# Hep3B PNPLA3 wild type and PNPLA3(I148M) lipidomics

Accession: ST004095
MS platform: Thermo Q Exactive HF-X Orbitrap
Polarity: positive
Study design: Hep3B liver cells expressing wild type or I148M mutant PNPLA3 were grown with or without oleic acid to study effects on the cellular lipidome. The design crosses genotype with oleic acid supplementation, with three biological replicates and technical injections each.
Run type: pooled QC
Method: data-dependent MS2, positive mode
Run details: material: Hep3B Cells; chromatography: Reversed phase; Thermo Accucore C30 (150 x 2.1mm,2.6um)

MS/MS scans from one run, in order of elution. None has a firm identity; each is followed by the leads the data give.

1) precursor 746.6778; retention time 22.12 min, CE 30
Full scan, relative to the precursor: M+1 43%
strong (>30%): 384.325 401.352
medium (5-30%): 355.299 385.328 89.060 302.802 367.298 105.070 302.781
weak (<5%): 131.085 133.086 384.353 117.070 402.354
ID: Ion formula probably C51H88NO2+. A better scan would help confirm this.

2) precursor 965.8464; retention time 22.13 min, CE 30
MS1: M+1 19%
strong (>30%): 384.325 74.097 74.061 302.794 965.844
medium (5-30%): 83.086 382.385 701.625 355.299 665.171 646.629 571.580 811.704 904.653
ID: Ion formula probably C61H114NaO6+. Another ion of the same compound would help confirm this. Some main peaks are unassigned, so the spectrum may be mixed.

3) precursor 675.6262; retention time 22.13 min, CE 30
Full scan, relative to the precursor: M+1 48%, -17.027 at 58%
strong (>30%): 95.086 [C7H11+] 71.086 [C5H11+] 57.070 [C4H9+] 97.101 [C7H13+] 81.070 [C6H9+] 83.086 [C6H11+] 109.101 [C8H13+] 302.783 85.101 [C6H13+] 69.070 [C5H9+]
medium (5-30%): 67.055 [C5H7+] 302.804 111.117 [C8H15+] 123.116 [C9H15+]
ID: Likely formula C44H84O5 ([M+H-H2O]+, ion C44H83O4+). Class: Glycerolipids.

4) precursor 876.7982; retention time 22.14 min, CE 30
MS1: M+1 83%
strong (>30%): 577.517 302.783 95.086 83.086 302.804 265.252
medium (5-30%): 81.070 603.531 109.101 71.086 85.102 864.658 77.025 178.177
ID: Ion formula probably C55H106NO6+.

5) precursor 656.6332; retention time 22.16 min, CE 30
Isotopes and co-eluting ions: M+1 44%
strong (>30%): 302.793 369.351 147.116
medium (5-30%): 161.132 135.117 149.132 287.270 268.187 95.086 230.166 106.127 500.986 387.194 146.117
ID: Composition C44H82NO2+; not identified further.

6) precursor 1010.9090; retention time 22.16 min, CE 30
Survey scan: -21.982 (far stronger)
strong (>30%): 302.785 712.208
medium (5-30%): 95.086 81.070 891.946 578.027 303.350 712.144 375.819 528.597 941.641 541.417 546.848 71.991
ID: Composition C65H120NO6+; not identified further. A better scan would help confirm this. Some main peaks are unassigned, so the spectrum may be mixed.

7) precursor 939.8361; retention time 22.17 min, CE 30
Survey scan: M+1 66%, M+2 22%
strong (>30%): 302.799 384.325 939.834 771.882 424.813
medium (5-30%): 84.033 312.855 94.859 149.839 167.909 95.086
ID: Ion formula probably C59H112NaO6+. Another ion of the same compound would help confirm this. Some main peaks are unassigned, so the spectrum may be mixed.

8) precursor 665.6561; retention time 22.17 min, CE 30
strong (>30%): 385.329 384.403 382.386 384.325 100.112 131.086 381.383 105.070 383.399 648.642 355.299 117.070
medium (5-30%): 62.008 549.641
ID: Ion formula probably C42H85N2O3+. A better scan would help confirm this. The spectrum may be mixed.

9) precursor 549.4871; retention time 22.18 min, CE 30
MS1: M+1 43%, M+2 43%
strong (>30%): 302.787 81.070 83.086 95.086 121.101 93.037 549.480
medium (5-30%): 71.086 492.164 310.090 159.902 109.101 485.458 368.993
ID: Ion formula probably C35H65O4+.

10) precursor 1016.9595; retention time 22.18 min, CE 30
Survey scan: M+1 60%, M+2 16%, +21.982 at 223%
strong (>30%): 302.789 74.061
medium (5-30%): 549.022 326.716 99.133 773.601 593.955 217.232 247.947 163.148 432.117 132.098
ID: No confident formula. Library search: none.

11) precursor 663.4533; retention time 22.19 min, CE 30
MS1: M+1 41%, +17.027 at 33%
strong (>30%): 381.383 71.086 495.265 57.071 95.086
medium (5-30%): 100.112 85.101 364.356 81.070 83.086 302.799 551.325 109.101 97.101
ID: Ion formula probably C42H64O4P+. A better scan would help confirm this.

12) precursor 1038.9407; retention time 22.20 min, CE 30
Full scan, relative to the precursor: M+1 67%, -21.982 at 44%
strong (>30%): 302.782 95.086 [C7H11+] 705.754 302.804 97.101 [C7H13+] 123.117 [C9H15+] 109.101 [C8H13+] 81.070 [C6H9+] 689.642 148.082 83.086 [C6H11+] 751.763 627.534
medium (5-30%): 91.054 [C7H7+]
ID: Ion formula probably C67H124NO6+.

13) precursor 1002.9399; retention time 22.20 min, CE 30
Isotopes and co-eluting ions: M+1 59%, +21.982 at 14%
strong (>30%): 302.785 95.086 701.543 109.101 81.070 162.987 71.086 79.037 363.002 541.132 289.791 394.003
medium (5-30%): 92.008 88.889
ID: Ion formula probably C64H124NO6+. A better scan would help confirm this. Some main peaks are unassigned, so the spectrum may be mixed.

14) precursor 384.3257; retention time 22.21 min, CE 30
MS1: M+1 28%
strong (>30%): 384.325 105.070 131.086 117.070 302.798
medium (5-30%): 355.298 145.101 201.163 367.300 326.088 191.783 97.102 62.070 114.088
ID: Mass differences fit NH3 to 367.300. Ranked ion formulas (unconfirmed): C26H42NO+, score 0.84. The first would be C26H41NO as [M+H]+. If C26H42NO+: main product ions: 367.300 C26H39O+, 145.101 C11H13+, 131.086 C10H11+, 117.070 C9H9+, 105.070 C8H9+, 97.102 C7H13+. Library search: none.

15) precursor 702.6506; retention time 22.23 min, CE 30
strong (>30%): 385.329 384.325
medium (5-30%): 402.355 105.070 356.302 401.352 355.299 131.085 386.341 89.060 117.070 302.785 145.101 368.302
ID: No confident formula. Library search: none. The spectrum may be mixed.

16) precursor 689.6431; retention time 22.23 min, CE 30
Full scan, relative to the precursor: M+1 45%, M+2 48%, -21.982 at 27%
strong (>30%): 302.792 95.086 [C7H11+] 57.071 [C4H9+] 71.086 [C5H11+]
medium (5-30%): 83.086 [C6H11+] 85.102 [C6H13+] 109.101 [C8H13+] 69.070 [C5H9+] 81.070 [C6H9+] 97.102 [C7H13+] 453.052 89.060 239.941
ID: Ion formula probably C45H85O4+. A better scan would help confirm this.

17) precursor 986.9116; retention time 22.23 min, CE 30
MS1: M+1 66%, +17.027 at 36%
strong (>30%): 81.070 [C6H9+] 95.086 [C7H11+] 71.086 [C5H11+] 109.101 [C8H13+] 601.519 663.630 [C43H83O4+] 302.785 85.102 [C6H13+] 713.641 121.101 [C9H13+] 97.101 [C7H13+] 111.117 [C8H15+] 83.086 [C6H11+] 123.117 [C9H15+]
ID: Likely formula C63H116O6 ([M+NH4]+, ion C63H120NO6+). Class: Glycerolipids. A better scan would help confirm this.

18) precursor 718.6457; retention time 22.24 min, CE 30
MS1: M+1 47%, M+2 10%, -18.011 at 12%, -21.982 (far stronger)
strong (>30%): 384.325 [C24H43NNaO+] 302.792
medium (5-30%): 401.353 642.134 430.478 159.901
ID: Ion formula probably C47H85NNaO2+. Another ion of the same compound would help confirm this.

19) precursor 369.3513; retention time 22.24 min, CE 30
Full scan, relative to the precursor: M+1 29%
strong (>30%): 369.351 [precursor] 147.117 [C11H15+] 161.132 [C12H17+] 135.117 [C10H15+]
medium (5-30%): 109.101 [C8H13+] 95.086 [C7H11+] 149.132 [C11H17+] 175.148 [C13H19+] 81.070 [C6H9+] 243.210 [C18H27+] 215.179 [C16H23+] 123.117 [C9H15+] 121.101 [C9H13+] 83.086 [C6H11+]
ID: Tentatively Cholesterol, CC(C)CCCC(C)C1CCC2C3CC=C4CC(O)CCC4(C)C3CCC12C or a related isomer (C27H46O, [M+H-H2O]+). Class: Steroids and steroid derivatives.
Chance of each structure for C27H46O [M+H-H2O]+: Cholesterol, CC(C)CCCC(C)C1CCC2C3CC=C4CC(O)CCC4(C)C3CCC12C (0.35); none of these (0.65)

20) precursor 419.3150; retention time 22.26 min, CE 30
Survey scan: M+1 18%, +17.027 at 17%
strong (>30%): 71.086 [C5H11+] 149.023 [C8H5O3+] 57.071 [C4H9+] 85.102 [C6H13+] 302.798
medium (5-30%): 302.776 292.257 139.876 306.202 190.090
ID: Likely formula C26H42O4 ([M+H]+, ion C26H43O4+). Class: Benzene and substituted derivatives.
Chance of each structure for C26H42O4 [M+H]+: Diisononyl phthalate, CC(C)CCCCCCOC(=O)c1ccccc1C(=O)OCCCCCCC(C)C (0.30); Bis(3,5,5-trimethylhexyl) phthalate, CC(CCOC(=O)c1ccccc1C(=O)OCCC(C)CC(C)(C)C)CC(C)(C)C (0.05); bis(2,4-dimethylheptyl) benzene-1,2-dicarboxylate, CCCC(C)CC(C)COC(=O)c1ccccc1C(=O)OCC(C)CC(C)CCC (0.03); none of these (0.62)

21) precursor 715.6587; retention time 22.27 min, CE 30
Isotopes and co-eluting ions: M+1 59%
strong (>30%): 83.086 [C6H11+] 95.086 [C7H11+] 81.070 [C6H9+] 69.070 [C5H9+] 97.101 [C7H13+] 109.101 [C8H13+] 67.055 [C5H7+] 57.071 [C4H9+] 135.117 [C10H15+] 111.117 [C8H15+]
medium (5-30%): 121.101 [C9H13+] 123.117 [C9H15+] 71.086 [C5H11+] 55.055 [C4H7+]
ID: Likely formula C47H88O5 ([M+H-H2O]+, ion C47H87O4+). Class: Glycerolipids.

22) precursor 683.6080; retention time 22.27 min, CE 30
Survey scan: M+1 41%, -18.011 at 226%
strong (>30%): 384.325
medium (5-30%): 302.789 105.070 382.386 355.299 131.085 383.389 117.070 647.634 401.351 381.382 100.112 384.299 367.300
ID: Mass differences fit HCl to 647.634. No confident formula. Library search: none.

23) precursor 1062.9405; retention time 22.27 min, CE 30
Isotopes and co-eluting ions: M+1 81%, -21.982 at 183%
strong (>30%): 302.783 95.086 [C7H11+] 302.804 704.687 [C50H88O+•] 135.117 [C10H15+] 121.101 [C9H13+] 85.102 [C6H13+] 97.101 [C7H13+] 784.456 693.470 786.864
medium (5-30%): 111.117 [C8H15+] 100.079 103.115
ID: Ion formula probably C69H124NO6+.

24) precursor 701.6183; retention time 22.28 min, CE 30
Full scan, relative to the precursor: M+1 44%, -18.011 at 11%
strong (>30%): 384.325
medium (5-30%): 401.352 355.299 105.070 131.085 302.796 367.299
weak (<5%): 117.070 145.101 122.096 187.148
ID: Ion formula probably C47H82NaO2+. Another ion of the same compound would help confirm this. Some main peaks are unassigned, so the spectrum may be mixed.

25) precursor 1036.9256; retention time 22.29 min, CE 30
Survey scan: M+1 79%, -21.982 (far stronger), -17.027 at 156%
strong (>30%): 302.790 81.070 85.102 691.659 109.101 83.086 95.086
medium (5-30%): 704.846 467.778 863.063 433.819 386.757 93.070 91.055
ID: Ion formula probably C65H123NNaO6+. Another ion of the same compound would help confirm this.

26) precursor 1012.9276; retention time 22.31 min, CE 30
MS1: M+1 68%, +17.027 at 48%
strong (>30%): 302.794 95.086 [C7H11+] 81.070 [C6H9+] 97.101 [C7H13+] 71.086 [C5H11+] 105.070 [C8H9+] 384.324 704.808 109.101 [C8H13+] 121.101 [C9H13+] 85.101 [C6H13+]
medium (5-30%): 107.085 [C8H11+] 91.055 [C7H7+] 208.848
ID: Ion formula probably C65H122NO6+. A better scan would help confirm this.

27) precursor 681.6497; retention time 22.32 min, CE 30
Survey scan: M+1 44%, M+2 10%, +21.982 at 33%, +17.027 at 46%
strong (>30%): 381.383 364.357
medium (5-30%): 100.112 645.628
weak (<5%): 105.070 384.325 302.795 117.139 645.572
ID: Composition C42H85N2O4+; not identified further.

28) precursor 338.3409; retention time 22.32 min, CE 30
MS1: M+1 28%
strong (>30%): 302.799 97.101 [C7H13+] 135.117 [C10H15+] 111.117 [C8H15+] 81.070 [C6H9+] 95.086 [C7H11+] 109.101 [C8H13+] 338.341 [precursor] 83.086 [C6H11+] 69.071 [C5H9+] 303.304 57.070 [C4H9+] 71.086 [C5H11+] 85.102 [C6H13+]
ID: Composition C22H44NO+; not identified further. Class: Fatty Acyls.

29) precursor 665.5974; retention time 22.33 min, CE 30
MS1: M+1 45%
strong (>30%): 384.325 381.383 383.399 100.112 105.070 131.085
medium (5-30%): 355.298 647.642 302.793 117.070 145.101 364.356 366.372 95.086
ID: No confident formula. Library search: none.
